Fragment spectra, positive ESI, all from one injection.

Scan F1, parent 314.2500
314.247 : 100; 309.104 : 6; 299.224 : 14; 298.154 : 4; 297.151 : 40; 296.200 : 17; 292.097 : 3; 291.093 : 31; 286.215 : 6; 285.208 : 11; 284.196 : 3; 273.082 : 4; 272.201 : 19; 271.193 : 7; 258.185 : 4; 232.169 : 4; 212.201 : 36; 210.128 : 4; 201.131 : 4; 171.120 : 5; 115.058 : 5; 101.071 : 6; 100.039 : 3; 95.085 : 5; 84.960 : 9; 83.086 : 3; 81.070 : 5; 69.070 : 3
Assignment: Best ion formula, uncertain: C21H32NO+. A better scan would help confirm this. RT = 178 s

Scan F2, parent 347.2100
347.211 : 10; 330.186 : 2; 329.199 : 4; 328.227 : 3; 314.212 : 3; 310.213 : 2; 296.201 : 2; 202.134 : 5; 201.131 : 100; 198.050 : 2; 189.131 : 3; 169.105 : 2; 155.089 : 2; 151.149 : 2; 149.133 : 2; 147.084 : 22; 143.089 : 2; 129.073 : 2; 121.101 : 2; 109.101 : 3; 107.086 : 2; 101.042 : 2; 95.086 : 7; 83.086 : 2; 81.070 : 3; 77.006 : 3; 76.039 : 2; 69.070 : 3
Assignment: Candidate ion formulas, none certain: C15H31N4O3S+ (92% of fragment height). If right, neutral C15H30N4O3S, [M+H]+. Under C15H31N4O3S+: fragment formulas: 329.199 C15H29N4O2S+, 201.131 C11H21OS+, 147.084 C7H15OS+, 95.086 C7H11+. RT = 178 s

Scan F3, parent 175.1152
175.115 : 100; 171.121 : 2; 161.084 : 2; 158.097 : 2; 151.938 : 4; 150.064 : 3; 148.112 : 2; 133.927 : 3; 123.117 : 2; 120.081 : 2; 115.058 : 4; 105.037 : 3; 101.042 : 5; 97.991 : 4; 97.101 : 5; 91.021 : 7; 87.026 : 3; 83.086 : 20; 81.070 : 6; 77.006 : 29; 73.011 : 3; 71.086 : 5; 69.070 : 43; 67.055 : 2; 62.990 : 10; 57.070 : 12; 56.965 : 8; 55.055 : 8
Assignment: Ion C9H19OS+, likely [M+H]+ of C9H18OS; structure open. RT = 179 s.
Annotated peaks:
  175.115: C9H19OS+ precursor
  123.117: C9H15+ (loss of H4OS)
  115.058: C6H11S+ (loss of C3H8O)
  105.037: C4H9OS+ (loss of C5H10)
  101.042: C5H9S+ (loss of C4H10O)
  97.101: C7H13+ (loss of C2H6OS)
  91.021: C3H7OS+ (loss of C6H12)
  87.026: C4H7S+ (loss of C5H12O)
  83.086: C6H11+ (loss of C3H8OS)
  81.070: C6H9+ (loss of C3H10OS)
  77.006: C2H5OS+ (loss of C7H14)
  73.011: C3H5S+ (loss of C6H14O)
  71.086: C5H11+ (loss of C4H8OS)
  69.070: C5H9+ (loss of C4H10OS)
  67.055: C5H7+ (loss of C4H12OS)
  62.990: CH3OS+ (loss of C8H16)
  57.070: C4H9+ (loss of C5H10OS)
  55.055: C4H7+ (loss of C5H12OS)

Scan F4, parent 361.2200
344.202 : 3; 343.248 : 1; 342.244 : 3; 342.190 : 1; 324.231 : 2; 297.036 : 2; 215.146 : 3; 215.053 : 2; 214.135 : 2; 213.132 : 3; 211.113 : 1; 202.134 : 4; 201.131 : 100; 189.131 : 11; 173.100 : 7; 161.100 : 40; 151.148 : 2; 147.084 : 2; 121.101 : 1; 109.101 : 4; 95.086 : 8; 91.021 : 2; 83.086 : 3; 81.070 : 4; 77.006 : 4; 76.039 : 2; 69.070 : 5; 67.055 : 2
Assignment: Candidate ion formulas, none certain: C22H33O2S+ (88% of fragment height). Under C22H33O2S+: assigned ions: 201.131 C11H21OS+, 189.131 C10H21OS+, 173.100 C9H17OS+, 161.100 C8H17OS+, 109.101 C8H13+, 95.086 C7H11+, 77.006 C2H5OS+, 69.070 C5H9+. RT = 183 s

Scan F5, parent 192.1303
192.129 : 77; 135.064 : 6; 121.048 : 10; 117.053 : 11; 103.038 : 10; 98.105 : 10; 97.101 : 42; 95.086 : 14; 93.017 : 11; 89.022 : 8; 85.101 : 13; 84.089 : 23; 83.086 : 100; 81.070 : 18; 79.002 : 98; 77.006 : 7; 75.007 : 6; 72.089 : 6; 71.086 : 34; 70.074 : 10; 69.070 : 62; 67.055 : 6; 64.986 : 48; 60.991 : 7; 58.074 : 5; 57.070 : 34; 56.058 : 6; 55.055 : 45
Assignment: No confident match or formula. RT = 186 s

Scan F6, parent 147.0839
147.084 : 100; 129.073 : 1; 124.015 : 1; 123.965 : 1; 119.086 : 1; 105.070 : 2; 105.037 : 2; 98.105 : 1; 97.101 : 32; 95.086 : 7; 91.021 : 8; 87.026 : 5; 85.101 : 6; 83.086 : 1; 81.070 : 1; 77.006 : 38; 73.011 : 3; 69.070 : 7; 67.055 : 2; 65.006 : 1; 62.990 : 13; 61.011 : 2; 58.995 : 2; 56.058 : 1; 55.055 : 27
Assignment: Ion C7H15OS+, likely [M+H]+ of C7H14OS; structure open. RT = 187 s.
Annotated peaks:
  147.084: C7H15OS+ precursor
  105.037: C4H9OS+ (loss of C3H6)
  97.101: C7H13+ (loss of H2OS)
  95.086: C7H11+ (loss of H4OS)
  91.021: C3H7OS+ (loss of C4H8)
  87.026: C4H7S+ (loss of C3H8O)
  85.101: C6H13+ (loss of CH2OS)
  77.006: C2H5OS+ (loss of C5H10)
  73.011: C3H5S+ (loss of C4H10O)
  69.070: C5H9+ (loss of C2H6OS)
  67.055: C5H7+ (loss of C2H8OS)
  62.990: CH3OS+ (loss of C6H12)
  61.011: C2H5S+ (loss of C5H10O)
  58.995: C2H3S+ (loss of C5H12O)
  55.055: C4H7+ (loss of C3H8OS)

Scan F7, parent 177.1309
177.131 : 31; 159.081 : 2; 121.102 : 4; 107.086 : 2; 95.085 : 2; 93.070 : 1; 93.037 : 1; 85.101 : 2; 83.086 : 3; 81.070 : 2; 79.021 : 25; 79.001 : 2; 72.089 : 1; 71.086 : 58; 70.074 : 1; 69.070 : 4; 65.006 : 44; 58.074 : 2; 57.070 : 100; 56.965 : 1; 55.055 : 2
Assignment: Ion C9H21OS+, likely [M+H]+ of C9H20OS; structure open. RT = 190 s.
Annotated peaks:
  177.131: C9H21OS+ precursor
  79.021: C2H7OS+ (loss of C7H14)
  71.086: C5H11+ (loss of C4H10OS)
  69.070: C5H9+ (loss of C4H12OS)
  65.006: CH5OS+ (loss of C8H16)
  57.070: C4H9+ (loss of C5H12OS)

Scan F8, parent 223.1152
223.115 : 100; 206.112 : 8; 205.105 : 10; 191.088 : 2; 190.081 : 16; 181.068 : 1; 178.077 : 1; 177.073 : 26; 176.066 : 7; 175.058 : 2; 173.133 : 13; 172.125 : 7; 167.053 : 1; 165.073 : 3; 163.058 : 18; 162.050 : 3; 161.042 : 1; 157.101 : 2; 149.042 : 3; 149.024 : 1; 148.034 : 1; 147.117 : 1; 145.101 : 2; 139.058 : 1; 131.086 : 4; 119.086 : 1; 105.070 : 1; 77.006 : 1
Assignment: Ion C13H19OS+, likely [M+H]+ of C13H18OS; structure open. RT = 190 s.
Annotated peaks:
  223.115: C13H19OS+ precursor
  206.112: C13H18S+•
  205.105: C13H17S+ (loss of H2O)
  191.088: C12H15S+ (loss of CH4O)
  190.081: C12H14S+•
  177.073: C11H13S+ (loss of C2H6O)
  176.066: C11H12S+•
  175.058: C11H11S+ (loss of C2H8O)
  173.133: C13H17+ (loss of H2OS)
  172.125: C13H16+•
  167.053: C9H11OS+ (loss of C4H8)
  165.073: C10H13S+ (loss of C3H6O)
  163.058: C10H11S+ (loss of C3H8O)
  162.050: C10H10S+•
  157.101: C12H13+ (loss of CH6OS)
  149.042: C9H9S+ (loss of C4H10O)
  147.117: C11H15+ (loss of C2H4OS)
  145.101: C11H13+ (loss of C2H6OS)
  139.058: C8H11S+ (loss of C5H8O)
  131.086: C10H11+ (loss of C3H8OS)
  119.086: C9H11+ (loss of C4H8OS)
  105.070: C8H9+ (loss of C5H10OS)

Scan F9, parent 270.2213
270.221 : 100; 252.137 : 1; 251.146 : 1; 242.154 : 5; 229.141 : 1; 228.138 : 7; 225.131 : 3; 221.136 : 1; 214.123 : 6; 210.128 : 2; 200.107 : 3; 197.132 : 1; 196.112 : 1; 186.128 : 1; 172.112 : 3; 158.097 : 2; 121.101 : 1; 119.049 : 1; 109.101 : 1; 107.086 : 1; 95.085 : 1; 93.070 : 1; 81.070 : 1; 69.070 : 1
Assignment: Composition C19H28N+; not identified further. A better scan would help confirm this. RT = 192 s

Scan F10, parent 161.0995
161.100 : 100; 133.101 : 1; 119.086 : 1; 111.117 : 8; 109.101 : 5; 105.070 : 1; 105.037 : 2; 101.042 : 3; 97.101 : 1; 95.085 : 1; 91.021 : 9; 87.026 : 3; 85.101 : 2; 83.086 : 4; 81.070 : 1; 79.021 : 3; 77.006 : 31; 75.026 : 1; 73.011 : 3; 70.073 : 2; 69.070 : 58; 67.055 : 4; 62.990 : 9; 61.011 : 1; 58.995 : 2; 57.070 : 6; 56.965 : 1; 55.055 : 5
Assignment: Ion C8H17OS+, likely [M+H]+ of C8H16OS; structure open. RT = 198 s.
Annotated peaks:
  161.100: C8H17OS+ precursor
  111.117: C8H15+ (loss of H2OS)
  109.101: C8H13+ (loss of H4OS)
  105.037: C4H9OS+ (loss of C4H8)
  101.042: C5H9S+ (loss of C3H8O)
  91.021: C3H7OS+ (loss of C5H10)
  87.026: C4H7S+ (loss of C4H10O)
  83.086: C6H11+ (loss of C2H6OS)
  79.021: C2H7OS+ (loss of C6H10)
  77.006: C2H5OS+ (loss of C6H12)
  73.011: C3H5S+ (loss of C5H12O)
  69.070: C5H9+ (loss of C3H8OS)
  67.055: C5H7+ (loss of C3H10OS)
  62.990: CH3OS+ (loss of C7H14)
  57.070: C4H9+ (loss of C4H8OS)
  55.055: C4H7+ (loss of C4H10OS)
Possible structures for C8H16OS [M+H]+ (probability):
  22% 1-sulfinyloctane, CCCCCCCC=S=O
  4% 3-butyl-1-oxido-2,3,4,5-tetrahydrothiophen-1-ium, CCCCC1CC[S+]([O-])C1
  4% 2,4,6-trimethylthiane 1-oxide, CC1CC(C)S(=O)C(C)C1
  70% other

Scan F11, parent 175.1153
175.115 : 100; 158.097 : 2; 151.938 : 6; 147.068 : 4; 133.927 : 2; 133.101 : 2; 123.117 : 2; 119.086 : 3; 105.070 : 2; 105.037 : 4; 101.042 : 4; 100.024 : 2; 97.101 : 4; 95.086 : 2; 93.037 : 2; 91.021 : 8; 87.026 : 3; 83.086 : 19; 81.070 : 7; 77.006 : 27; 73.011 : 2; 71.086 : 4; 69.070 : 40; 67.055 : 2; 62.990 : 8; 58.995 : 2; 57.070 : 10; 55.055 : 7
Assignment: Ion C9H19OS+, likely [M+H]+ of C9H18OS; structure open. RT = 202 s.
Annotated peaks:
  175.115: C9H19OS+ precursor
  123.117: C9H15+ (loss of H4OS)
  105.037: C4H9OS+ (loss of C5H10)
  101.042: C5H9S+ (loss of C4H10O)
  97.101: C7H13+ (loss of C2H6OS)
  95.086: C7H11+ (loss of C2H8OS)
  93.037: C3H9OS+ (loss of C6H10)
  91.021: C3H7OS+ (loss of C6H12)
  87.026: C4H7S+ (loss of C5H12O)
  83.086: C6H11+ (loss of C3H8OS)
  81.070: C6H9+ (loss of C3H10OS)
  77.006: C2H5OS+ (loss of C7H14)
  73.011: C3H5S+ (loss of C6H14O)
  71.086: C5H11+ (loss of C4H8OS)
  69.070: C5H9+ (loss of C4H10OS)
  67.055: C5H7+ (loss of C4H12OS)
  62.990: CH3OS+ (loss of C8H16)
  58.995: C2H3S+ (loss of C7H16O)
  57.070: C4H9+ (loss of C5H10OS)
  55.055: C4H7+ (loss of C5H12OS)

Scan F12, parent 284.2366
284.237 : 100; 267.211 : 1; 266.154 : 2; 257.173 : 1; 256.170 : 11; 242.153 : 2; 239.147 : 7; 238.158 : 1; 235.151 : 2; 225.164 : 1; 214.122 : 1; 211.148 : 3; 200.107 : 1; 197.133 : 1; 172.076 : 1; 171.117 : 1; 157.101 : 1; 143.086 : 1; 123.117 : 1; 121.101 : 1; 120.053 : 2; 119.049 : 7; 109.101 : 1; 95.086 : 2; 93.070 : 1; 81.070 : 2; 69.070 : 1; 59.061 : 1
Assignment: Composition C20H30N+; not identified further. A better scan would help confirm this. RT = 203 s

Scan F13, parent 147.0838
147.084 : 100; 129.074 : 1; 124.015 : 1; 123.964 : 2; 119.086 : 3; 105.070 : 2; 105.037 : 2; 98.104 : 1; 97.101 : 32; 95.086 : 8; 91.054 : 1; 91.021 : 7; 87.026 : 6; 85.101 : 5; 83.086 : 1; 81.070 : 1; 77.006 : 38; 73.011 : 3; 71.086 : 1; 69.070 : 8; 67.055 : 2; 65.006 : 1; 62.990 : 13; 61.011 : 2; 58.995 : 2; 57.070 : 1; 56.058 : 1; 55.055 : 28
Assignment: Ion C7H15OS+, likely [M+H]+ of C7H14OS; structure open. RT = 205 s.
Annotated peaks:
  147.084: C7H15OS+ precursor
  105.037: C4H9OS+ (loss of C3H6)
  97.101: C7H13+ (loss of H2OS)
  95.086: C7H11+ (loss of H4OS)
  91.021: C3H7OS+ (loss of C4H8)
  87.026: C4H7S+ (loss of C3H8O)
  85.101: C6H13+ (loss of CH2OS)
  77.006: C2H5OS+ (loss of C5H10)
  73.011: C3H5S+ (loss of C4H10O)
  69.070: C5H9+ (loss of C2H6OS)
  67.055: C5H7+ (loss of C2H8OS)
  62.990: CH3OS+ (loss of C6H12)
  61.011: C2H5S+ (loss of C5H10O)
  58.995: C2H3S+ (loss of C5H12O)
  55.055: C4H7+ (loss of C3H8OS)

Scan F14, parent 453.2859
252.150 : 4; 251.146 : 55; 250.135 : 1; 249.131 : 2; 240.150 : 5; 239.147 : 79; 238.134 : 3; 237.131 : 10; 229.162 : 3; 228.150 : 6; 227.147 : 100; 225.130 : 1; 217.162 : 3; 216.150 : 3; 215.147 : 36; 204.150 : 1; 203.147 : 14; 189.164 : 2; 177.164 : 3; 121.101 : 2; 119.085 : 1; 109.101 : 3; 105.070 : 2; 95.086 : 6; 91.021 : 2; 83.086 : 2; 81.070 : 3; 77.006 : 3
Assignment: Best ion formula, uncertain: C25H41O7+. A better scan would help confirm this. Some main peaks are unassigned, so the spectrum may be mixed. RT = 206 s

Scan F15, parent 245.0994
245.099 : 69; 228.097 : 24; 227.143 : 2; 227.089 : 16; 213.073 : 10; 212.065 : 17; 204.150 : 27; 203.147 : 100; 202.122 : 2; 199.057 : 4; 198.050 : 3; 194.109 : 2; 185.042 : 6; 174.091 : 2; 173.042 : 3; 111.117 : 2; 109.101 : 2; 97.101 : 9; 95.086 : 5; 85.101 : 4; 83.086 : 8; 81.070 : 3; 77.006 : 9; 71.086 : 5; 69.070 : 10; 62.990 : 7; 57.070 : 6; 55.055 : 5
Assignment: Best ion formula, uncertain: C9H18NaO6+. Another ion of the same compound would help confirm this. RT = 207 s

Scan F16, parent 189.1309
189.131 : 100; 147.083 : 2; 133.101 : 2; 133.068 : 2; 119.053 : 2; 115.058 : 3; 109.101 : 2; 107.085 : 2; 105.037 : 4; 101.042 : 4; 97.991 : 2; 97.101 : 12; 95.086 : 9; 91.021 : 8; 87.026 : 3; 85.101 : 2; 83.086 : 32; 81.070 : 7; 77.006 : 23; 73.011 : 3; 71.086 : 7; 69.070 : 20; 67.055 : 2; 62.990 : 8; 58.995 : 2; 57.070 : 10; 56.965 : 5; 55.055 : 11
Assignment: Ion C10H21OS+, likely [M+H]+ of C10H20OS; structure open. RT = 208 s.
Annotated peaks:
  189.131: C10H21OS+ precursor
  147.083: C7H15OS+ (loss of C3H6)
  133.068: C6H13OS+ (loss of C4H8)
  119.053: C5H11OS+ (loss of C5H10)
  115.058: C6H11S+ (loss of C4H10O)
  109.101: C8H13+ (loss of C2H8OS)
  107.085: C8H11+ (loss of C2H10OS)
  105.037: C4H9OS+ (loss of C6H12)
  101.042: C5H9S+ (loss of C5H12O)
  97.101: C7H13+ (loss of C3H8OS)
  95.086: C7H11+ (loss of C3H10OS)
  91.021: C3H7OS+ (loss of C7H14)
  87.026: C4H7S+ (loss of C6H14O)
  85.101: C6H13+ (loss of C4H8OS)
  83.086: C6H11+ (loss of C4H10OS)
  81.070: C6H9+ (loss of C4H12OS)
  77.006: C2H5OS+ (loss of C8H16)
  73.011: C3H5S+ (loss of C7H16O)
  71.086: C5H11+ (loss of C5H10OS)
  69.070: C5H9+ (loss of C5H12OS)
  67.055: C5H7+ (loss of C5H14OS)
  62.990: CH3OS+ (loss of C9H18)
  58.995: C2H3S+ (loss of C8H18O)
  57.070: C4H9+ (loss of C6H12OS)
  55.055: C4H7+ (loss of C6H14OS)

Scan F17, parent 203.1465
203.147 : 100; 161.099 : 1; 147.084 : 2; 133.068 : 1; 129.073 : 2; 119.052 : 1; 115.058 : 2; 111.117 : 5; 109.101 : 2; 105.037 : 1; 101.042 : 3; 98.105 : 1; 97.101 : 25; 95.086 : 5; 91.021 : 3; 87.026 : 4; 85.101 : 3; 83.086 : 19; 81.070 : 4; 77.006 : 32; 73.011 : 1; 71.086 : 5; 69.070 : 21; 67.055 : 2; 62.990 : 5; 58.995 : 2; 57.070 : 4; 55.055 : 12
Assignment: Ion C11H23OS+, likely [M+H]+ of C11H22OS; structure open. RT = 210 s.
Annotated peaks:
  203.147: C11H23OS+ precursor
  147.084: C7H15OS+ (loss of C4H8)
  129.073: C7H13S+ (loss of C4H10O)
  115.058: C6H11S+ (loss of C5H12O)
  111.117: C8H15+ (loss of C3H8OS)
  109.101: C8H13+ (loss of C3H10OS)
  101.042: C5H9S+ (loss of C6H14O)
  97.101: C7H13+ (loss of C4H10OS)
  95.086: C7H11+ (loss of C4H12OS)
  91.021: C3H7OS+ (loss of C8H16)
  87.026: C4H7S+ (loss of C7H16O)
  85.101: C6H13+ (loss of C5H10OS)
  83.086: C6H11+ (loss of C5H12OS)
  81.070: C6H9+ (loss of C5H14OS)
  77.006: C2H5OS+ (loss of C9H18)
  71.086: C5H11+ (loss of C6H12OS)
  69.070: C5H9+ (loss of C6H14OS)
  67.055: C5H7+ (loss of C6H16OS)
  62.990: CH3OS+ (loss of C10H20)
  58.995: C2H3S+ (loss of C9H20O)
  57.070: C4H9+ (loss of C7H14OS)
  55.055: C4H7+ (loss of C7H16OS)

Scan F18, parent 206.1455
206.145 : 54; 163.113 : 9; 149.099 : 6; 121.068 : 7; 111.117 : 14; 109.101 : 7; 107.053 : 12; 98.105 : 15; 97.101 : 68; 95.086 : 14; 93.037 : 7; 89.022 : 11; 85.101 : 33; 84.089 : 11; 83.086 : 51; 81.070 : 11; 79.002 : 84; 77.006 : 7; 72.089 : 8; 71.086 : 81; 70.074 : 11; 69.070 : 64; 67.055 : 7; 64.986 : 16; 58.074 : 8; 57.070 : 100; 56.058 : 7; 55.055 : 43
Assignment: No confident match or formula. RT = 210 s

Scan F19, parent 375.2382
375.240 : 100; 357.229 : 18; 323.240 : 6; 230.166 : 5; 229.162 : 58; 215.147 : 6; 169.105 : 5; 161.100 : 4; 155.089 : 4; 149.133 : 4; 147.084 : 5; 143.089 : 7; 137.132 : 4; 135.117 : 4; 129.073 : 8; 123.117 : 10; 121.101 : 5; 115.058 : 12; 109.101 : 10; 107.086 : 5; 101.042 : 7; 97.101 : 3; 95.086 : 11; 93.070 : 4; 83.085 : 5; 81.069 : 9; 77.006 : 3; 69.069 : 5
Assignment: Losses from the precursor: H2O to 357.229. Candidate ion formulas, none certain: C20H39O2S2+ (96% of fragment height). If right, neutral C20H38O2S2, [M+H]+. Under C20H39O2S2+: fragments: 357.229 C20H37OS2+, 323.240 C20H35OS+, 229.162 C13H25OS+, 215.147 C12H23OS+, 169.105 C10H17S+, 161.100 C8H17OS+, 155.089 C9H15S+, 149.133 C11H17+, 147.084 C7H15OS+, 143.089 C8H15S+, 137.132 C10H17+, 135.117 C10H15+, 129.073 C7H13S+, 123.117 C9H15+, 121.101 C9H13+, 115.058 C6H11S+, 109.101 C8H13+, 107.086 C8H11+, 101.042 C5H9S+, 97.101 C7H13+, 95.086 C7H11+, 93.070 C7H9+, 83.085 C6H11+, 81.069 C6H9+, 77.006 C2H5OS+, 69.069 C5H9+. RT = 211 s

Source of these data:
Source given for the study: environmental samples
Acquired on: Q Exactive
Preparation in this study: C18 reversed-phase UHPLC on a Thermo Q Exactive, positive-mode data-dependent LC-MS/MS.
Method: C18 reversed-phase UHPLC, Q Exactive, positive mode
Data set: EMP 500 Metabolomics
Keywords: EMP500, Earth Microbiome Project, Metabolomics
